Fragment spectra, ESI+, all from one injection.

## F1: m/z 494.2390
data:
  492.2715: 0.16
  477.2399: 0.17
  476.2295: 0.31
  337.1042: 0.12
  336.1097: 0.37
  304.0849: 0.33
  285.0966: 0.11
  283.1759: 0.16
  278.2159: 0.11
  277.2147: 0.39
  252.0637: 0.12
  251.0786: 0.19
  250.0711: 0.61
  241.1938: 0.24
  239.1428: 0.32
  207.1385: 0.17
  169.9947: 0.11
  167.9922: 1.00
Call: Losses from the precursor: H2O to 476.2295. No confident formula. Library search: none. tR 484 s.

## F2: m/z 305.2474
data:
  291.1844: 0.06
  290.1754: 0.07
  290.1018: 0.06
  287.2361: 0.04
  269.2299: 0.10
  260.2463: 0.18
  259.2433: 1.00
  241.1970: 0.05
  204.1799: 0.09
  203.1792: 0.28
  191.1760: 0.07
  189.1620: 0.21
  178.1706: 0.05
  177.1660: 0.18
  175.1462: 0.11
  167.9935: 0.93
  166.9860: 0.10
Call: The ion is C20H33O2+. A better scan would help confirm this. tR 484 s.

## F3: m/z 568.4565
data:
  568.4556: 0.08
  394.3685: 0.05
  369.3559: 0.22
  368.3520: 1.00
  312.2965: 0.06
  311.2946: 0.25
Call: Likely formula C33H61NO6 ([M+H]+, ion C33H62NO6+). Confidence 0.84. tR 486 s.
Assigned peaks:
311.2946: C20H39O2+
368.3520: C23H46NO2+
394.3685: C25H48NO2+
568.4556: C33H62NO6+ precursor
Structure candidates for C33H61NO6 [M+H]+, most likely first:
CCCCCCCCCCCCCCCCCC(=O)OCCN1C(C)(C)CC(OC(=O)CCC(=O)O)CC1(C)C (in silico): 0.21
other: 0.79

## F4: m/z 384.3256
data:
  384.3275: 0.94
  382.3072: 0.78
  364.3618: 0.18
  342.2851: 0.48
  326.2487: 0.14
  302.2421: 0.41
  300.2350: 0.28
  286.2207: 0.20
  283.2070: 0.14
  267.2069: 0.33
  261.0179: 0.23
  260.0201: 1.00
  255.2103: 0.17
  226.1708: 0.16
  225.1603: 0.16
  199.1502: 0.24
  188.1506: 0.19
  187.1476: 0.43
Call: Tentative composition C26H42NO+. Much of the strong signal is not assigned to this ion. tR 503 s.

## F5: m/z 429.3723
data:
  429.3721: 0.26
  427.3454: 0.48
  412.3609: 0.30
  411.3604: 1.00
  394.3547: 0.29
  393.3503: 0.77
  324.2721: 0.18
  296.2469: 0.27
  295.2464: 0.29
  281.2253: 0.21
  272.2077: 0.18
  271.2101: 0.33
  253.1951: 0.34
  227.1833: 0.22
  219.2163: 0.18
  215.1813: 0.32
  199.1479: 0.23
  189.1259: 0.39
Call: The ion is C29H49O2+. Much of the strong signal is not assigned to this ion. tR 505 s.

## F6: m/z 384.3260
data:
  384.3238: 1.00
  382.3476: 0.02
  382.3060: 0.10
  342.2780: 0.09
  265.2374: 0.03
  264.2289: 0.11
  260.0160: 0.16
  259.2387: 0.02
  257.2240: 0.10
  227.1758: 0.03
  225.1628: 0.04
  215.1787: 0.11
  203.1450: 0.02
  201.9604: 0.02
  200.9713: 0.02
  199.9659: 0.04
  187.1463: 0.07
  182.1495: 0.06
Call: Tentative composition C26H42NO+. tR 506 s.

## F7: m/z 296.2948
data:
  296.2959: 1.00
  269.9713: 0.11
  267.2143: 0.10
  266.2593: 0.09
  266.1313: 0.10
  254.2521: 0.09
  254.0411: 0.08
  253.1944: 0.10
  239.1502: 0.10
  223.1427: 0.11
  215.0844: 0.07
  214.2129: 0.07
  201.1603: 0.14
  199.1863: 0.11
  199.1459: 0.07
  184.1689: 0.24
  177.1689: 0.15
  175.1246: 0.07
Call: Tentative composition C19H38NO+. tR 509 s.

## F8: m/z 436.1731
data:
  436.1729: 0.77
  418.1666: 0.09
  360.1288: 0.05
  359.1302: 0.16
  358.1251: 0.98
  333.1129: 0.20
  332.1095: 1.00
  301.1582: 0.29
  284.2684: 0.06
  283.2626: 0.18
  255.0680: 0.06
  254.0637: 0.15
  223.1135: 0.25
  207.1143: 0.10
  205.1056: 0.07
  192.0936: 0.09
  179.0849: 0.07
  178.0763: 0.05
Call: Tentative composition C29H26NOS+. Confidence 0.55. tR 510 s.
Assigned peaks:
179.0849: C14H11+
254.0637: C15H12NOS+
301.1582: C22H21O+
332.1095: C21H18NOS+
358.1251: C23H20NOS+ (C6H6 lost)
436.1729: C29H26NOS+ precursor

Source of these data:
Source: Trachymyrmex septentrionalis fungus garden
Instrument: maXis
Material: fungus garden
Extract: dichloromethane/methanol
Method: C18 reversed phase, ESI, maXis Q-TOF
Title: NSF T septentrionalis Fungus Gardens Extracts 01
